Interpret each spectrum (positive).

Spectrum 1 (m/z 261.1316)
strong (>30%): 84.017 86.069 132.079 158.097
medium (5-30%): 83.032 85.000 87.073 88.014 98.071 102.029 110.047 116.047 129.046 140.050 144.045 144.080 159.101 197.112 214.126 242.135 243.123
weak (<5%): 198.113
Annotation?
By mass alone: 98.071 C4H8N3+. No confident formula. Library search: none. It comes off at 0.7 min.

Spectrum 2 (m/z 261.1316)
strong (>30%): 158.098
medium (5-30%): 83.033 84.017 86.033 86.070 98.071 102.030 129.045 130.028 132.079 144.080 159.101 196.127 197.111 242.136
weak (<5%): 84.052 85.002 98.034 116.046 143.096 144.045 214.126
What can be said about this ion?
By mass alone: 98.071 C4H8N3+. No confident formula. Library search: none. It comes off at 0.6 min.

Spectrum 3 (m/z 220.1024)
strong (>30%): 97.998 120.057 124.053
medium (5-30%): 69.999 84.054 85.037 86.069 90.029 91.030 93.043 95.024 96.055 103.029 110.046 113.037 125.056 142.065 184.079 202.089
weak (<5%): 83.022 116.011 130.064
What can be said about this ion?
No confident formula. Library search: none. It comes off at 0.7 min.

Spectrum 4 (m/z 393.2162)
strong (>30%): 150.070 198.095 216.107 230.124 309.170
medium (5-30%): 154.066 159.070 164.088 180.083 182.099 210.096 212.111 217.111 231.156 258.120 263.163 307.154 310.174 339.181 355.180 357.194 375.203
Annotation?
Tentative formulas, best first: C22H28F3N2O+, score 0.88. The first would be C22H27F3N2O as [M+H]+. If C22H28F3N2O+: peaks explained: 375.203 C22H26F3N2+, 263.163 C14H22F3O+, 231.156 C13H21F2O+, 150.070 C9H9FN+. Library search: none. It comes off at 1.2 min.

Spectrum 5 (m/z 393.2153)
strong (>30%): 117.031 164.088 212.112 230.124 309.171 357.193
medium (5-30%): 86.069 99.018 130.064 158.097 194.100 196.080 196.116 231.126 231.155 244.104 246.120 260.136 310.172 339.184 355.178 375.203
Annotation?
Mass differences fit H2O to 375.203, 2 H2O to 357.193, 3 H2O to 339.184. By mass alone: 158.097 C11H12N+, 99.018 C3H3N2O2+. No confident formula. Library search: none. It comes off at 0.9 min.

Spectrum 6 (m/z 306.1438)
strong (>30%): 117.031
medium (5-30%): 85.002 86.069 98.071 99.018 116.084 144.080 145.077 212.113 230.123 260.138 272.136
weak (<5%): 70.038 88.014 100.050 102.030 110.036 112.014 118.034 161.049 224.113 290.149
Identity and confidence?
By mass alone: 144.080 C10H10N+, 99.018 C3H3N2O2+, 98.071 C4H8N3+. No confident formula. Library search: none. It comes off at 1.0 min.

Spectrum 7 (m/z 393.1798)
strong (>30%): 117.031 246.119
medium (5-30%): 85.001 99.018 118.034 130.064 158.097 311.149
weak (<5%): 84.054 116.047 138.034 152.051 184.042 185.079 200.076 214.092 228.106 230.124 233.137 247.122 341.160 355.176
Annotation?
By mass alone: 130.064 C9H8N+, 99.018 C3H3N2O2+. No confident formula. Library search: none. It comes off at 0.8 min.

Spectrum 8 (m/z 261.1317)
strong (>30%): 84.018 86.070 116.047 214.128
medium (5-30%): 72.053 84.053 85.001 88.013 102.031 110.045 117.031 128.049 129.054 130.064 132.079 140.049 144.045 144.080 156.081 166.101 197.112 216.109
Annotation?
Mass differences fit CH3NO to 216.109. No confident formula. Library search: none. It comes off at 0.8 min.

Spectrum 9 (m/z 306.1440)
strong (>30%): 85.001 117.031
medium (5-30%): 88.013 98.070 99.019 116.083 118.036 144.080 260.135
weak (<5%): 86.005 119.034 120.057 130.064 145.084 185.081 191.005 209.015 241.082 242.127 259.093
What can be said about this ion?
By mass alone: 144.080 C10H10N+, 99.019 C3H3N2O2+. No confident formula. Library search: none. It comes off at 1.1 min.

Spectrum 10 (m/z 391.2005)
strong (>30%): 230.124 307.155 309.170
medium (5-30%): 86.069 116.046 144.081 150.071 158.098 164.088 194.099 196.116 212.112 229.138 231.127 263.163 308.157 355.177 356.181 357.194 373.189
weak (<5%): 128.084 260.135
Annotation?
Mass differences fit 2 H2O to 355.177. By mass alone: 144.081 C10H10N+. No confident formula. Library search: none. It comes off at 1.0 min.

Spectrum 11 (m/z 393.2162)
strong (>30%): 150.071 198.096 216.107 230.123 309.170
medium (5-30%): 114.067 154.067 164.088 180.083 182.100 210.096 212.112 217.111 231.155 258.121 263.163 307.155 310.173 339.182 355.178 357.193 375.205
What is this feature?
Mass differences fit H2O to 375.205. Tentative formulas, best first: C22H28F3N2O+, score 0.88. The first would be C22H27F3N2O as [M+H]+. If C22H28F3N2O+: assigned ions: 375.205 C22H26F3N2+, 263.163 C14H22F3O+, 180.083 C10H11FNO+, 154.067 C8H9FNO+, 150.071 C9H9FN+. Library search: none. It comes off at 1.2 min.

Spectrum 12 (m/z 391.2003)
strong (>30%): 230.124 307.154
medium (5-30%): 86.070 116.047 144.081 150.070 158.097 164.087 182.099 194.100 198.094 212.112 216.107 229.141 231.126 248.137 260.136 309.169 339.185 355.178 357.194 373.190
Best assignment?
Mass differences fit 2 H2O to 355.178. By mass alone: 158.097 C11H12N+, 144.081 C10H10N+. No confident formula. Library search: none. It comes off at 1.1 min.

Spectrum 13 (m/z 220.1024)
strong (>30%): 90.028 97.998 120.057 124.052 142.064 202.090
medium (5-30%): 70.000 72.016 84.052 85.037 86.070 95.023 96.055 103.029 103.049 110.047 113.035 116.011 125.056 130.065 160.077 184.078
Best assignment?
By mass alone: 103.049 C3H7N2O2+. No confident formula. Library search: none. It comes off at 0.7 min.

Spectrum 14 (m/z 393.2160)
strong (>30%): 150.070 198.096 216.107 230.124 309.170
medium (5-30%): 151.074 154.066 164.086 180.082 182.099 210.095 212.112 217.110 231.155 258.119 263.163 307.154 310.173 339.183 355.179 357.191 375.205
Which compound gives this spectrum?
Mass differences fit H2O to 375.205, 3 H2O to 339.183. No confident formula. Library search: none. It comes off at 1.2 min.

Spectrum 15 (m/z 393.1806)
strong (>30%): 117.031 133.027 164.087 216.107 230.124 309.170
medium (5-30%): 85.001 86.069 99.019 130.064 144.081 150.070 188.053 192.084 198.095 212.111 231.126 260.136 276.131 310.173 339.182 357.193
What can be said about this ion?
By mass alone: 144.081 C10H10N+, 99.019 C3H3N2O2+. No confident formula. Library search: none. It comes off at 0.9 min.

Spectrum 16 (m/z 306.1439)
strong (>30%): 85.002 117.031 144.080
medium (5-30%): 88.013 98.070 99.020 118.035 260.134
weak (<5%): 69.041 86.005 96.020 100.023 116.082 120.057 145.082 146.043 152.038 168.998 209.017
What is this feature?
By mass alone: 144.080 C10H10N+, 98.070 C4H8N3+. No confident formula. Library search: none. It comes off at 1.2 min.

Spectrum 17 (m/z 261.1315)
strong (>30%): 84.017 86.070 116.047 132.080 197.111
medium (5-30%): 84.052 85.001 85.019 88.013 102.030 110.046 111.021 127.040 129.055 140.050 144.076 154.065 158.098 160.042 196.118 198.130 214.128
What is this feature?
By mass alone: 144.076 C5H10N3O2+. No confident formula. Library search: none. It comes off at 0.8 min.

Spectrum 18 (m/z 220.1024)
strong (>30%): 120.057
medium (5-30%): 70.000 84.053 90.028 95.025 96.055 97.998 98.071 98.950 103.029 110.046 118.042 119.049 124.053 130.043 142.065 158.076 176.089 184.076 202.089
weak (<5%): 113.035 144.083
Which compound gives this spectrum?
No confident formula. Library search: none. It comes off at 0.7 min.

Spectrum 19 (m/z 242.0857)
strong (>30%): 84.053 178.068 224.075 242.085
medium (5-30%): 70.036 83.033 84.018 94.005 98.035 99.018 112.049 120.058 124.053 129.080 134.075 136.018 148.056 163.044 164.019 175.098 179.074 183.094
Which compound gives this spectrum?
Mass differences fit H2O to 224.075, CH2O2 + H2O to 178.068. No confident formula. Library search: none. It comes off at 0.7 min.

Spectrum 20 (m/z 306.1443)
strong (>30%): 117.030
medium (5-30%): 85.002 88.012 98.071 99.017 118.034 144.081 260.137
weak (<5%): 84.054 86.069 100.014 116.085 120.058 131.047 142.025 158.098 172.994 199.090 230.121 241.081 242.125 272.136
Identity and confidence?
By mass alone: 144.081 C10H10N+, 98.071 C4H8N3+. No confident formula. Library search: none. It comes off at 1.1 min.

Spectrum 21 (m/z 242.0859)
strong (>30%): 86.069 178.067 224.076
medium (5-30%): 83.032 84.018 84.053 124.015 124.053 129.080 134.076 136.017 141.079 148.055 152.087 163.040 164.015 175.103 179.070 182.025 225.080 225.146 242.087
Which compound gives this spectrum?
Mass differences fit H2O to 224.076. No confident formula. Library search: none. It comes off at 0.7 min.

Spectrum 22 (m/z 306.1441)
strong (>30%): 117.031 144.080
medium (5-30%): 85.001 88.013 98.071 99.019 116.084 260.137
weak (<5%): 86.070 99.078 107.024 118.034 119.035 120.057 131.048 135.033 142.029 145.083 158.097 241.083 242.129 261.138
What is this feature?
Mass differences fit CH2O2 to 260.137. By mass alone: 144.080 C10H10N+, 99.019 C3H3N2O2+, 98.071 C4H8N3+. No confident formula. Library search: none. It comes off at 1.1 min.

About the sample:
Sample origin: Tricholoma murrillianum
MS platform: impact HD
Setting: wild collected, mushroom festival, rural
Extract: methanol
Material: mushroom fruiting body tissue
Project: Mount Pisgah Mushrooms 2019 Samples
Keywords: Mushrooms, Mount Pisgah
